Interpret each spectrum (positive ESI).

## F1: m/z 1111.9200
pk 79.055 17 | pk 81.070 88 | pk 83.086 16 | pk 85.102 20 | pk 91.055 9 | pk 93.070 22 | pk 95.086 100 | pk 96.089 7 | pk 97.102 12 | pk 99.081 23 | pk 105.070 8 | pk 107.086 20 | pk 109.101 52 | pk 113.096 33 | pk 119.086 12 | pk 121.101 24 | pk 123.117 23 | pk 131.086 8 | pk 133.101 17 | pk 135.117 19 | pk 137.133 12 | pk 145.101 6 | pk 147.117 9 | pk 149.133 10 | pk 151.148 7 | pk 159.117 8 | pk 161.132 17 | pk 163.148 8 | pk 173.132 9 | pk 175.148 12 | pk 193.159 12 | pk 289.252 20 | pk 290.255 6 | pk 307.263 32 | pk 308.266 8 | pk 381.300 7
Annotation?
Small ions: 173.132 C13H17+, 163.148 C12H19+, 161.132 C12H17+, 159.117 C12H15+, 151.148 C11H19+, 149.133 C11H17+, 147.117 C11H15+, 145.101 C11H13+, 137.133 C10H17+, 133.101 C10H13+, 131.086 C10H11+, 119.086 C9H11+, 113.096 C7H13O+, 109.101 C8H13+, 107.086 C8H11+, 105.070 C8H9+, 99.081 C6H11O+, 97.102 C7H13+, 95.086 C7H11+, 93.070 C7H9+, 91.055 C7H7+, 85.102 C6H13+, 83.086 C6H11+, 81.070 C6H9+, 79.055 C6H7+. Retention time: 9.3 min.

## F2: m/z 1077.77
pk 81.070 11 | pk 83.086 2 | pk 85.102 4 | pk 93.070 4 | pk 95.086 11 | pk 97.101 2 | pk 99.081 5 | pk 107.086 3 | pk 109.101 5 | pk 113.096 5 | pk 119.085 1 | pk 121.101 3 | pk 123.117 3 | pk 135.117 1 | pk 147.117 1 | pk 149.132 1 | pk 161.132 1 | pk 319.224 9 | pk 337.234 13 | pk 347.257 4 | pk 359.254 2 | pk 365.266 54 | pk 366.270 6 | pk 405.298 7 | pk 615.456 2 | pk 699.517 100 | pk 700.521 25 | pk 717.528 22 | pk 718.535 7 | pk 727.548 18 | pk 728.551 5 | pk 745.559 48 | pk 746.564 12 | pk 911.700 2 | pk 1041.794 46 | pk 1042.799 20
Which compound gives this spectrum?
Small ions: 113.096 C7H13O+, 109.101 C8H13+, 95.086 C7H11+, 81.070 C6H9+. Retention time: 9.3 min.

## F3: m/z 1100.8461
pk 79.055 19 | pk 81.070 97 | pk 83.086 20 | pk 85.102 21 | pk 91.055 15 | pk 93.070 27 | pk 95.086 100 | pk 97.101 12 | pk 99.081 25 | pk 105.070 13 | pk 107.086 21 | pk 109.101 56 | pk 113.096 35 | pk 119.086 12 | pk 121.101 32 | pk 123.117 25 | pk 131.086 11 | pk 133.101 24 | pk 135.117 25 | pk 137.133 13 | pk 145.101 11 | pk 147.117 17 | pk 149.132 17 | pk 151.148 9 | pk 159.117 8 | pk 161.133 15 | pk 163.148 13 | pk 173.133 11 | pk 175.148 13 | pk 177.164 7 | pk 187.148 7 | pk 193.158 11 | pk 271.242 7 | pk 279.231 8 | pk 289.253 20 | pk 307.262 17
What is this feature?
Small ions: 173.133 C13H17+, 163.148 C12H19+, 161.133 C12H17+, 159.117 C12H15+, 151.148 C11H19+, 149.132 C11H17+, 147.117 C11H15+, 145.101 C11H13+, 137.133 C10H17+, 133.101 C10H13+, 131.086 C10H11+, 119.086 C9H11+, 113.096 C7H13O+, 109.101 C8H13+, 107.086 C8H11+, 105.070 C8H9+, 99.081 C6H11O+, 97.101 C7H13+, 95.086 C7H11+, 93.070 C7H9+, 91.055 C7H7+, 85.102 C6H13+, 83.086 C6H11+, 81.070 C6H9+, 79.055 C6H7+. Possible markers: 91.055 (benzyl or tropylium). Retention time: 9.3 min.

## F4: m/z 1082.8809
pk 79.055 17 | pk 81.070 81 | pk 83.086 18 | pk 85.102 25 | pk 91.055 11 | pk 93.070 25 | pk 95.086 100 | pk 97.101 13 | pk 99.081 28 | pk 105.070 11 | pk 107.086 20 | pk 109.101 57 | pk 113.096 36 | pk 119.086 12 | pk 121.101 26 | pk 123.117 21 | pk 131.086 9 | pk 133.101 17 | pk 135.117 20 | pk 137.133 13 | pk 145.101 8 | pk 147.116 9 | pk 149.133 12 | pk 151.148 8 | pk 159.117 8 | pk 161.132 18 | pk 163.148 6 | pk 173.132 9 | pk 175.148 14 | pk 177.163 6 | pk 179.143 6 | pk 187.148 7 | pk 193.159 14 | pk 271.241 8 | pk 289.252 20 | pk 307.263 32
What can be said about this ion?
Small ions: 163.148 C12H19+, 161.132 C12H17+, 159.117 C12H15+, 151.148 C11H19+, 149.133 C11H17+, 145.101 C11H13+, 137.133 C10H17+, 133.101 C10H13+, 131.086 C10H11+, 119.086 C9H11+, 113.096 C7H13O+, 109.101 C8H13+, 107.086 C8H11+, 105.070 C8H9+, 99.081 C6H11O+, 97.101 C7H13+, 95.086 C7H11+, 93.070 C7H9+, 91.055 C7H7+, 85.102 C6H13+, 83.086 C6H11+, 81.070 C6H9+, 79.055 C6H7+. Retention time: 9.2 min.

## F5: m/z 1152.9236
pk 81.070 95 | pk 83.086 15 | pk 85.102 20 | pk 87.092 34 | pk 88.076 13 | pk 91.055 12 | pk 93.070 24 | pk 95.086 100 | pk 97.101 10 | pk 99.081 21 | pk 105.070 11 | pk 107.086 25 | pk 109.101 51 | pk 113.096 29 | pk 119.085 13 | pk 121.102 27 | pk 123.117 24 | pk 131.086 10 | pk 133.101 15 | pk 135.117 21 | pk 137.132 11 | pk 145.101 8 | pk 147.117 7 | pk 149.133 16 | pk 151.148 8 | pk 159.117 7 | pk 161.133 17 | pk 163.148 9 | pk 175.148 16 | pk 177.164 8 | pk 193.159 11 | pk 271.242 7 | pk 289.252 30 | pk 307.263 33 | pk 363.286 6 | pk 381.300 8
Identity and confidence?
Small ions: 163.148 C12H19+, 161.133 C12H17+, 159.117 C12H15+, 151.148 C11H19+, 149.133 C11H17+, 147.117 C11H15+, 145.101 C11H13+, 137.132 C10H17+, 133.101 C10H13+, 131.086 C10H11+, 119.085 C9H11+, 113.096 C7H13O+, 109.101 C8H13+, 107.086 C8H11+, 105.070 C8H9+, 99.081 C6H11O+, 97.101 C7H13+, 95.086 C7H11+, 93.070 C7H9+, 91.055 C7H7+, 88.076 C4H10NO+, 87.092 C4H11N2+, 85.102 C6H13+, 83.086 C6H11+, 81.070 C6H9+. Retention time: 9.3 min.

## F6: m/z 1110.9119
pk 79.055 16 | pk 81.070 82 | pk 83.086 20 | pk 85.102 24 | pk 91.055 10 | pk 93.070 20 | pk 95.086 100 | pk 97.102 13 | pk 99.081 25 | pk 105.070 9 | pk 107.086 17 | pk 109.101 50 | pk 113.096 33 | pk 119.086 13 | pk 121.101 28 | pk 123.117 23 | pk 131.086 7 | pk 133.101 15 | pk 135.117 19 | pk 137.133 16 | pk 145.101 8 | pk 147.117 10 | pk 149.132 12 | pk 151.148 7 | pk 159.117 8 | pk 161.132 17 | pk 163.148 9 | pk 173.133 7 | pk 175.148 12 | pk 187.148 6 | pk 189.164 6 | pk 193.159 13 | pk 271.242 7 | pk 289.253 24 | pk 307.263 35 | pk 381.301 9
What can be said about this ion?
Small ions: 173.133 C13H17+, 163.148 C12H19+, 161.132 C12H17+, 159.117 C12H15+, 151.148 C11H19+, 149.132 C11H17+, 147.117 C11H15+, 137.133 C10H17+, 133.101 C10H13+, 131.086 C10H11+, 119.086 C9H11+, 113.096 C7H13O+, 109.101 C8H13+, 107.086 C8H11+, 105.070 C8H9+, 99.081 C6H11O+, 97.102 C7H13+, 95.086 C7H11+, 93.070 C7H9+, 91.055 C7H7+, 85.102 C6H13+, 83.086 C6H11+, 81.070 C6H9+, 79.055 C6H7+. Retention time: 9.2 min.

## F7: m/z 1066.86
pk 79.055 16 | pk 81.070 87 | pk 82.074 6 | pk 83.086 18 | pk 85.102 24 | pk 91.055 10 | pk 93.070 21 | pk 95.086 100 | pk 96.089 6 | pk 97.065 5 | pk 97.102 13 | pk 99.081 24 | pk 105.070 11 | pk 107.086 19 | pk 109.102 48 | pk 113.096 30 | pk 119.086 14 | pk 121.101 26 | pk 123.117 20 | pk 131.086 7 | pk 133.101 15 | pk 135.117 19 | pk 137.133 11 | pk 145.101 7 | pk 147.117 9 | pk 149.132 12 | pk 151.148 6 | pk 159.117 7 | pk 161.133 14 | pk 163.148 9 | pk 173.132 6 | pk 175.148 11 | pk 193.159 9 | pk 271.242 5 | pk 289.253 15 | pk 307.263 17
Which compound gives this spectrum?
Small ions: 173.132 C13H17+, 163.148 C12H19+, 161.133 C12H17+, 159.117 C12H15+, 151.148 C11H19+, 149.132 C11H17+, 147.117 C11H15+, 145.101 C11H13+, 137.133 C10H17+, 133.101 C10H13+, 131.086 C10H11+, 119.086 C9H11+, 113.096 C7H13O+, 109.102 C8H13+, 107.086 C8H11+, 105.070 C8H9+, 99.081 C6H11O+, 97.102 C7H13+, 97.065 C6H9O+, 95.086 C7H11+, 93.070 C7H9+, 91.055 C7H7+, 85.102 C6H13+, 83.086 C6H11+, 81.070 C6H9+, 79.055 C6H7+. Retention time: 9.3 min.

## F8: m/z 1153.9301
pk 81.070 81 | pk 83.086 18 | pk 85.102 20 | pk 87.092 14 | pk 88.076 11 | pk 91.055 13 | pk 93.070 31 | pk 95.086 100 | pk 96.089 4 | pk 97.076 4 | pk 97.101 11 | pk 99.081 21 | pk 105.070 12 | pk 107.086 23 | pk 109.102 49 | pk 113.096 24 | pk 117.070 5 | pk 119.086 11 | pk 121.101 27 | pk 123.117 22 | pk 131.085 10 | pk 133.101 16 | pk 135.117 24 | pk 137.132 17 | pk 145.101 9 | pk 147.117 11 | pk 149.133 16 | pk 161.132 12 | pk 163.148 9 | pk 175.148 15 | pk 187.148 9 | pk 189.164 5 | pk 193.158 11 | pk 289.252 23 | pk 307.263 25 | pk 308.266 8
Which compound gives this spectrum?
Small ions: 161.132 C12H17+, 149.133 C11H17+, 145.101 C11H13+, 137.132 C10H17+, 133.101 C10H13+, 131.085 C10H11+, 119.086 C9H11+, 113.096 C7H13O+, 109.102 C8H13+, 107.086 C8H11+, 105.070 C8H9+, 99.081 C6H11O+, 97.101 C7H13+, 95.086 C7H11+, 93.070 C7H9+, 91.055 C7H7+, 88.076 C4H10NO+, 87.092 C4H11N2+, 85.102 C6H13+, 83.086 C6H11+, 81.070 C6H9+. Retention time: 9.3 min.

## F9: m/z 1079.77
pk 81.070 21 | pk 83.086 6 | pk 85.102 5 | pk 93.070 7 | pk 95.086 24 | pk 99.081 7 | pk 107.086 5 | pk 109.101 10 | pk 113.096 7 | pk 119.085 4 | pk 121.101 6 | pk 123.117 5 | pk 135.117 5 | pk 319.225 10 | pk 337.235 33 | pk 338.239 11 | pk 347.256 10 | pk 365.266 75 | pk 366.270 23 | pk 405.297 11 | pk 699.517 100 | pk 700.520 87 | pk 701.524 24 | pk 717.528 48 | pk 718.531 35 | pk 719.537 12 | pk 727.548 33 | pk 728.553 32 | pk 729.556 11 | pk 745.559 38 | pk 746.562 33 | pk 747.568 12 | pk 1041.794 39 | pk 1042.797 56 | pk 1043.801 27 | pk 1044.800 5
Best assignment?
Small ions: 113.096 C7H13O+, 109.101 C8H13+, 107.086 C8H11+, 99.081 C6H11O+, 95.086 C7H11+, 93.070 C7H9+, 83.086 C6H11+, 81.070 C6H9+. Retention time: 9.3 min.

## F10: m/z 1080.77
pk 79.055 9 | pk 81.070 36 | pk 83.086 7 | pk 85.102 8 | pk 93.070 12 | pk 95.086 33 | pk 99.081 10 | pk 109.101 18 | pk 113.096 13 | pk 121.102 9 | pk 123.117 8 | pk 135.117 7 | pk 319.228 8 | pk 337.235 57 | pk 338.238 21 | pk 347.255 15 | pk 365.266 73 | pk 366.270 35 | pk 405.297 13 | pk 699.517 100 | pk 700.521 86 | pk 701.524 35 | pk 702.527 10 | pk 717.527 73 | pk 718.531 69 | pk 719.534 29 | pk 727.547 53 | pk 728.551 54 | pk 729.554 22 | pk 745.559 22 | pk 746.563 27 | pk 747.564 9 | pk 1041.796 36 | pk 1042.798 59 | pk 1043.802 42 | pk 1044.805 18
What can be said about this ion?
Small ions: 113.096 C7H13O+, 109.101 C8H13+, 99.081 C6H11O+, 95.086 C7H11+, 93.070 C7H9+, 85.102 C6H13+, 83.086 C6H11+, 81.070 C6H9+, 79.055 C6H7+. Retention time: 9.3 min.

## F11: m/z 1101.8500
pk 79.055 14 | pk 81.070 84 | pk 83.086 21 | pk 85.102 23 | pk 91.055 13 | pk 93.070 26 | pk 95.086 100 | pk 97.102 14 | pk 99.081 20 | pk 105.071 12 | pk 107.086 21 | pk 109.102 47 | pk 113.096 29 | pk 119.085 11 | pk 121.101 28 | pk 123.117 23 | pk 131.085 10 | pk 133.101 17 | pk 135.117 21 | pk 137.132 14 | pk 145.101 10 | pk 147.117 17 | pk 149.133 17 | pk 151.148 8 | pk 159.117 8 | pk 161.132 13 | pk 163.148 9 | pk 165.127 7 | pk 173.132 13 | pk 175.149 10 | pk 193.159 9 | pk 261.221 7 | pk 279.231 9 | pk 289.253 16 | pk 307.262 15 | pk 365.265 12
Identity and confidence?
Small ions: 173.132 C13H17+, 165.127 C11H17O+, 163.148 C12H19+, 161.132 C12H17+, 159.117 C12H15+, 151.148 C11H19+, 149.133 C11H17+, 147.117 C11H15+, 145.101 C11H13+, 137.132 C10H17+, 133.101 C10H13+, 131.085 C10H11+, 119.085 C9H11+, 113.096 C7H13O+, 109.102 C8H13+, 107.086 C8H11+, 105.071 C8H9+, 99.081 C6H11O+, 97.102 C7H13+, 95.086 C7H11+, 93.070 C7H9+, 91.055 C7H7+, 85.102 C6H13+, 83.086 C6H11+, 81.070 C6H9+, 79.055 C6H7+. Retention time: 9.3 min.

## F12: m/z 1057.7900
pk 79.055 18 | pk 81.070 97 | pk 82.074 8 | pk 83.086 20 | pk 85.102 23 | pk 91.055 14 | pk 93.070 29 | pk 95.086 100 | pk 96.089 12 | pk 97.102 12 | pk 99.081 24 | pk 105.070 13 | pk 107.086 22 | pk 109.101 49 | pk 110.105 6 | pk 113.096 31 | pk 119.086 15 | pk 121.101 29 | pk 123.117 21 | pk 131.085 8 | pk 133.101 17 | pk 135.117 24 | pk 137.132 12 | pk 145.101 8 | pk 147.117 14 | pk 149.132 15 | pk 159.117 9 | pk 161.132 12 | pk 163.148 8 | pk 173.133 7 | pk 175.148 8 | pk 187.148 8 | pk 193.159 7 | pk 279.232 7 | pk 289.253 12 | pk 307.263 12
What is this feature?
Small ions: 173.133 C13H17+, 163.148 C12H19+, 161.132 C12H17+, 159.117 C12H15+, 149.132 C11H17+, 147.117 C11H15+, 145.101 C11H13+, 137.132 C10H17+, 133.101 C10H13+, 131.085 C10H11+, 119.086 C9H11+, 113.096 C7H13O+, 109.101 C8H13+, 107.086 C8H11+, 105.070 C8H9+, 99.081 C6H11O+, 97.102 C7H13+, 95.086 C7H11+, 93.070 C7H9+, 91.055 C7H7+, 85.102 C6H13+, 83.086 C6H11+, 81.070 C6H9+, 79.055 C6H7+. Retention time: 9.3 min.

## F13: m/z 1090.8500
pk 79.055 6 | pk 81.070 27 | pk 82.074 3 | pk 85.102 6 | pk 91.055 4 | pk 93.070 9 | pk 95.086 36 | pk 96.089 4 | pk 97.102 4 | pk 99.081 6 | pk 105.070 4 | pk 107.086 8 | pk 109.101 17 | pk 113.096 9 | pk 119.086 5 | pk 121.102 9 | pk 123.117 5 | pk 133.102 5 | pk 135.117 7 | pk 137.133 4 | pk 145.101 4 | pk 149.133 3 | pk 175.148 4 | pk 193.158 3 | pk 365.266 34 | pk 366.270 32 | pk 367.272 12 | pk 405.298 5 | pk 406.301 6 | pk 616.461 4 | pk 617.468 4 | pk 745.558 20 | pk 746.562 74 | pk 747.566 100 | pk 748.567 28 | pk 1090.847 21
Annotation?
Small ions: 113.096 C7H13O+, 109.101 C8H13+, 107.086 C8H11+, 99.081 C6H11O+, 95.086 C7H11+, 93.070 C7H9+, 85.102 C6H13+, 81.070 C6H9+, 79.055 C6H7+. Retention time: 9.2 min.

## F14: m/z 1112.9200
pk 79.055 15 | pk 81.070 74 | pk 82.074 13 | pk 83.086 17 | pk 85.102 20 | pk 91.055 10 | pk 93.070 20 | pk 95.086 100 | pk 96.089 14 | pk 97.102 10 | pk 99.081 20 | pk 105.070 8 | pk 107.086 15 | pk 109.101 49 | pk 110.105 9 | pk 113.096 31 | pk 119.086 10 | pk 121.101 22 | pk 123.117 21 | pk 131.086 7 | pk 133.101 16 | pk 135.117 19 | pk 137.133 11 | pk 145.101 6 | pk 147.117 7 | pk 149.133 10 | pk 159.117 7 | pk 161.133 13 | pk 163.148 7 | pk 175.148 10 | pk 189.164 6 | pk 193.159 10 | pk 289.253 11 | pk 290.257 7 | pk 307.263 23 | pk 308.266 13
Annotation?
Small ions: 163.148 C12H19+, 161.133 C12H17+, 159.117 C12H15+, 149.133 C11H17+, 147.117 C11H15+, 145.101 C11H13+, 137.133 C10H17+, 133.101 C10H13+, 131.086 C10H11+, 119.086 C9H11+, 113.096 C7H13O+, 109.101 C8H13+, 107.086 C8H11+, 105.070 C8H9+, 99.081 C6H11O+, 97.102 C7H13+, 95.086 C7H11+, 93.070 C7H9+, 91.055 C7H7+, 85.102 C6H13+, 83.086 C6H11+, 81.070 C6H9+, 79.055 C6H7+. Retention time: 9.2 min.

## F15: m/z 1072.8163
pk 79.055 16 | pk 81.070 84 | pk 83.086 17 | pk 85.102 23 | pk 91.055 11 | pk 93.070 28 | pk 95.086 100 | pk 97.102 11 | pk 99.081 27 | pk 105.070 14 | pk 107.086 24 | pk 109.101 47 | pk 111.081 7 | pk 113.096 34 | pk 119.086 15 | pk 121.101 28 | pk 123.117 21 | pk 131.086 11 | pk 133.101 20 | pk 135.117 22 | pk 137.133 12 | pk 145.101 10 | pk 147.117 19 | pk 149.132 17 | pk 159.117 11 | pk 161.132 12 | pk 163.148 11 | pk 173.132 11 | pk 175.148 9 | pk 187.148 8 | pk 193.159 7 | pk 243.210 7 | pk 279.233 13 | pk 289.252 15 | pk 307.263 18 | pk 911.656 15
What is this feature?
Small ions: 173.132 C13H17+, 163.148 C12H19+, 159.117 C12H15+, 149.132 C11H17+, 147.117 C11H15+, 145.101 C11H13+, 137.133 C10H17+, 133.101 C10H13+, 131.086 C10H11+, 119.086 C9H11+, 113.096 C7H13O+, 111.081 C7H11O+, 109.101 C8H13+, 107.086 C8H11+, 105.070 C8H9+, 99.081 C6H11O+, 97.102 C7H13+, 95.086 C7H11+, 93.070 C7H9+, 91.055 C7H7+, 85.102 C6H13+, 83.086 C6H11+, 81.070 C6H9+, 79.055 C6H7+. Retention time: 9.3 min.

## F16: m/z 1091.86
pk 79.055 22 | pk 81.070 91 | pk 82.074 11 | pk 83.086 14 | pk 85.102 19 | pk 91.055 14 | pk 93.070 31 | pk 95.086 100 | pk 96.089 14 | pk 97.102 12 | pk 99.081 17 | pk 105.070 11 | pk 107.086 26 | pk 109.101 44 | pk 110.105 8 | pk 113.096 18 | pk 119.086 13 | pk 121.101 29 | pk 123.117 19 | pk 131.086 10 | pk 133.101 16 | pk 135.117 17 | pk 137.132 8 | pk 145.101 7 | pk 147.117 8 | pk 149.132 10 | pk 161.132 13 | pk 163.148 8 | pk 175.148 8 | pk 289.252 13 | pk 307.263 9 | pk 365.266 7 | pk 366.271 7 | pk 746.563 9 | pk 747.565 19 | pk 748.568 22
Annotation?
Small ions: 163.148 C12H19+, 161.132 C12H17+, 149.132 C11H17+, 147.117 C11H15+, 145.101 C11H13+, 137.132 C10H17+, 133.101 C10H13+, 131.086 C10H11+, 119.086 C9H11+, 113.096 C7H13O+, 109.101 C8H13+, 107.086 C8H11+, 105.070 C8H9+, 99.081 C6H11O+, 97.102 C7H13+, 95.086 C7H11+, 93.070 C7H9+, 91.055 C7H7+, 85.102 C6H13+, 83.086 C6H11+, 81.070 C6H9+, 79.055 C6H7+. Retention time: 9.3 min.

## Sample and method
Species: Euphorbiaceae
Acquired on: Q-Exactive Plus
Preparation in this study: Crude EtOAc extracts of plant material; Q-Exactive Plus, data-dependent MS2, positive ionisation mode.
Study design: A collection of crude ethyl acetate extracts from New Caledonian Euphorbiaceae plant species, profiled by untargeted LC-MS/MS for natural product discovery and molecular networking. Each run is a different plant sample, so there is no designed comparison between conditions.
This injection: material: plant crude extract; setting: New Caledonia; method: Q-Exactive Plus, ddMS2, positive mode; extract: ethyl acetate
Dataset: New Caledonian Euphorbiaceae part1
Tags: euphorbiaceae, new-caledonia
Repository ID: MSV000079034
